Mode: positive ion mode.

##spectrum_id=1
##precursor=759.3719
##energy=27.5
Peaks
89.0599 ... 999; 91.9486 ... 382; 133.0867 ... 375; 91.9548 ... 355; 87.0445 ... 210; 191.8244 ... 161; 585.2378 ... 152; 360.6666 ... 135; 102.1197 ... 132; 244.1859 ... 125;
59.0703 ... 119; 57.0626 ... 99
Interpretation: Fragments with one fitting formula: 89.0599 C4H9O2+, 87.0445 C4H7O2+. Often a marker: 89.0599 (polyethylene glycol unit); isomers are possible. RT = 92 s

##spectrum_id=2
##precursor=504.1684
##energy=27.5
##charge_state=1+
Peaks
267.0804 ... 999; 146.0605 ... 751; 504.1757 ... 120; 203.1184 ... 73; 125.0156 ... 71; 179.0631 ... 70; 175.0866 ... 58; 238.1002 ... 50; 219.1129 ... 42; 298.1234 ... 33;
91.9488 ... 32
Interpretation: Formula candidates: C28H27ClN3O4+ (88% of fragment height). RT = 98 s

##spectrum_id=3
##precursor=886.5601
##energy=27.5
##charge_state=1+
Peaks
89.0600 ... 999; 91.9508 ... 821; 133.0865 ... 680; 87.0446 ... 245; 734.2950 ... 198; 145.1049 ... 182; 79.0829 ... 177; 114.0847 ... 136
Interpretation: Fragments with one fitting formula: 89.0600 C4H9O2+, 87.0446 C4H7O2+. Often a marker: 89.0600 (polyethylene glycol unit); isomers are possible. RT = 98 s

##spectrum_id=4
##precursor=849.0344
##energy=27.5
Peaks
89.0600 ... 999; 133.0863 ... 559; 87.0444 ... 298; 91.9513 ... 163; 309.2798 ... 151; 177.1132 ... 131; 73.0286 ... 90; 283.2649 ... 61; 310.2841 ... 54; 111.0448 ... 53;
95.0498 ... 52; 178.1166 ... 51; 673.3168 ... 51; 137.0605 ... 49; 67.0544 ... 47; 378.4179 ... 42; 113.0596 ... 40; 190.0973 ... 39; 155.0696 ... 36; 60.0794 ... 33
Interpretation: Fragments with one fitting formula: 89.0600 C4H9O2+, 87.0444 C4H7O2+, 73.0286 C3H5O2+. Often a marker: 89.0600 (polyethylene glycol unit); isomers are possible. The spectrum may be mixed. RT = 145 s

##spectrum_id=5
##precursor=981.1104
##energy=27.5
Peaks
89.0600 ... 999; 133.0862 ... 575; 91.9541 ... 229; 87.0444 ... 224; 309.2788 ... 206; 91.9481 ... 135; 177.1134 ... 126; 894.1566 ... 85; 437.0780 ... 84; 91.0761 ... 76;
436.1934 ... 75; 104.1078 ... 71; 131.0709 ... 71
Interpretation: Fragments with one fitting formula: 104.1078 C5H14NO+, 91.0761 C4H11O2+, 89.0600 C4H9O2+, 87.0444 C4H7O2+. Often a marker: 89.0600 (polyethylene glycol unit); isomers are possible. The spectrum may be mixed. RT = 147 s

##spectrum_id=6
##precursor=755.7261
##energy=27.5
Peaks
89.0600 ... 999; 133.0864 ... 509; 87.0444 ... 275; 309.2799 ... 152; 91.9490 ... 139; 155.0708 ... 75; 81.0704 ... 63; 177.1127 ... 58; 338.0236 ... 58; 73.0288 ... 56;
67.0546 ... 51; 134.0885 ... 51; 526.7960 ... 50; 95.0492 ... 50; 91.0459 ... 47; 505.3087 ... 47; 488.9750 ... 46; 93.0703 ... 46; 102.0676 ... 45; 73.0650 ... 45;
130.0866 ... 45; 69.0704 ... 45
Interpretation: Fragments with one fitting formula: 89.0600 C4H9O2+, 87.0444 C4H7O2+, 81.0704 C6H9+, 73.0288 C3H5O2+, 67.0546 C5H7+. Often a marker: 89.0600 (polyethylene glycol unit); isomers are possible. The spectrum may be mixed. RT = 147 s

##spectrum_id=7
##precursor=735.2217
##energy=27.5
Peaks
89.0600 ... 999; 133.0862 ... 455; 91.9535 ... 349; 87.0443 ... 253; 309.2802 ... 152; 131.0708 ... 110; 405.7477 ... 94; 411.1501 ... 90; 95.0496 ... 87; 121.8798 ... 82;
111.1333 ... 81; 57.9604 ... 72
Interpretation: Fragments with one fitting formula: 89.0600 C4H9O2+, 87.0443 C4H7O2+. Often a marker: 89.0600 (polyethylene glycol unit); isomers are possible. RT = 150 s

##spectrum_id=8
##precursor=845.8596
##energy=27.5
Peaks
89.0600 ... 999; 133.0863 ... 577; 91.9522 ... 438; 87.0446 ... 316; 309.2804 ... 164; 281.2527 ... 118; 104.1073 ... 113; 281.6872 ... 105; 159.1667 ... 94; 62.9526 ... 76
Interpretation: Fragments with one fitting formula: 104.1073 C5H14NO+, 89.0600 C4H9O2+, 87.0446 C4H7O2+. Often a marker: 89.0600 (polyethylene glycol unit); isomers are possible. The spectrum may be mixed. RT = 150 s

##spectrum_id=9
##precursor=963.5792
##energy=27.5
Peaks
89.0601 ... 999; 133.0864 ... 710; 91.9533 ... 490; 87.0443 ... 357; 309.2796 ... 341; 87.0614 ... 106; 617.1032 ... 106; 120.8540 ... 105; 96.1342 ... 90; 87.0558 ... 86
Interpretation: Fragments with one fitting formula: 89.0601 C4H9O2+, 87.0558 C3H7N2O+, 87.0443 C4H7O2+. Often a marker: 89.0601 (polyethylene glycol unit); isomers are possible. RT = 157 s

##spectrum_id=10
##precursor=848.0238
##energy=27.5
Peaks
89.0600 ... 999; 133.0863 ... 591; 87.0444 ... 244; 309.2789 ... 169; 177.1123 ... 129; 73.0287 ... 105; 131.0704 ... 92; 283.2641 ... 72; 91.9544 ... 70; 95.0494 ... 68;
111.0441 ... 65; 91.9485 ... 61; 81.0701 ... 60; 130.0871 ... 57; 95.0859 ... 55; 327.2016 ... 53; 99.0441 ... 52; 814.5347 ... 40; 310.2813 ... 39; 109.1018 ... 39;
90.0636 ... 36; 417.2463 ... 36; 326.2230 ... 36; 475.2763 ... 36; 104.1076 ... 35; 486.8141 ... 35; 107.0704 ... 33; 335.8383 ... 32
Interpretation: Fragments with one fitting formula: 95.0859 C7H11+, 89.0600 C4H9O2+, 87.0444 C4H7O2+, 81.0701 C6H9+, 73.0287 C3H5O2+. Often a marker: 89.0600 (polyethylene glycol unit); isomers are possible. The spectrum may be mixed. RT = 168 s

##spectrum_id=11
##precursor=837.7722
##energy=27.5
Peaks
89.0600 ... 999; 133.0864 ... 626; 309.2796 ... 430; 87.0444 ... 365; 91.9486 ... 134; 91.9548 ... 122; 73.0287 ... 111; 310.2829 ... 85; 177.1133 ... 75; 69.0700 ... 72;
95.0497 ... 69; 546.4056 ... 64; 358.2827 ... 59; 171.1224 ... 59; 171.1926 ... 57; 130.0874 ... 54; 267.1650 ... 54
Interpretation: Fragments with one fitting formula: 130.0874 C6H12NO2+, 89.0600 C4H9O2+, 87.0444 C4H7O2+, 73.0287 C3H5O2+, 69.0700 C5H9+. Often a marker: 89.0600 (polyethylene glycol unit); isomers are possible. RT = 173 s

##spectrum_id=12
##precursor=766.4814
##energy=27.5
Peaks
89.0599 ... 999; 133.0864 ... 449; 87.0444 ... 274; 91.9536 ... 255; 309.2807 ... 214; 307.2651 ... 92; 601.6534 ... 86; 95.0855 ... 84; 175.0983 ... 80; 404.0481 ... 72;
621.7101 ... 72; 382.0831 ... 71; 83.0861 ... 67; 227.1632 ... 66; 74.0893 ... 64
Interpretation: Fragments with one fitting formula: 95.0855 C7H11+, 89.0599 C4H9O2+, 87.0444 C4H7O2+, 83.0861 C6H11+. Often a marker: 89.0599 (polyethylene glycol unit); isomers are possible. The spectrum may be mixed. RT = 174 s

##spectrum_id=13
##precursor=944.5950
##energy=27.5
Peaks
89.0600 ... 999 "C4H9O2+"; 133.0863 ... 620 "C6H13O3+"; 309.2794 ... 485 "C20H37O2+"; 87.0444 ... 306 "C4H7O2+"; 310.2833 ... 166; 91.9540 ... 159; 177.1129 ... 120 "C8H17O4+"; 91.9479 ... 103; 73.0290 ... 76 "C3H5O2+"; 95.0493 ... 60 "C6H7O+";
710.0262 ... 55; 134.0898 ... 49; 625.0744 ... 47; 90.0634 ... 45; 175.0972 ... 42 "C8H15O4+"; 88.0961 ... 42
Interpretation: Best ion formula, uncertain: C42H90NO21+. Estimated probability 0.61. RT = 194 s

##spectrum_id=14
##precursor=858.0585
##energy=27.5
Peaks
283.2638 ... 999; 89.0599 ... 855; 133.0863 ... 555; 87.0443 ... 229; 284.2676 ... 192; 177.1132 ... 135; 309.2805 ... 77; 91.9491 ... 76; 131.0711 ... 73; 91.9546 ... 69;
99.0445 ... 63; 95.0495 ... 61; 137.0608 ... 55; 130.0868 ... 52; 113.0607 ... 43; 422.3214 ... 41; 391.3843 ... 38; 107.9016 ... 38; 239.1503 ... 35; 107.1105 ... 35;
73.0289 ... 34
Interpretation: Fragments with one fitting formula: 89.0599 C4H9O2+, 87.0443 C4H7O2+. Often a marker: 89.0599 (polyethylene glycol unit); isomers are possible. RT = 203 s

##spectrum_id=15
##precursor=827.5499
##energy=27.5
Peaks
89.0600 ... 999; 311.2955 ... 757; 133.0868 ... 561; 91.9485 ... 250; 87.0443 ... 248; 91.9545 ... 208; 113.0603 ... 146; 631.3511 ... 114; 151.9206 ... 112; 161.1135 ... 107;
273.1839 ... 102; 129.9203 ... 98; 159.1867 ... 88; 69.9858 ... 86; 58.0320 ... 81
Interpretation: Fragments with one fitting formula: 159.1867 C9H23N2+, 89.0600 C4H9O2+, 87.0443 C4H7O2+. Often a marker: 89.0600 (polyethylene glycol unit); isomers are possible. RT = 243 s

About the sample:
Organism or sample type: Mus musculus
Instrument: Thermo Q Exactive Orbitrap
Study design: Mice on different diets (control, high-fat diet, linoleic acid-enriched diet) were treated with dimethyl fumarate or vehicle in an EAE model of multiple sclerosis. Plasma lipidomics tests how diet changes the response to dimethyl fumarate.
Sample metadata: material: blood plasma; medium: high-fat diet; treatment: dimethyl fumarate; diet: HFD; sample source: Plasma
Data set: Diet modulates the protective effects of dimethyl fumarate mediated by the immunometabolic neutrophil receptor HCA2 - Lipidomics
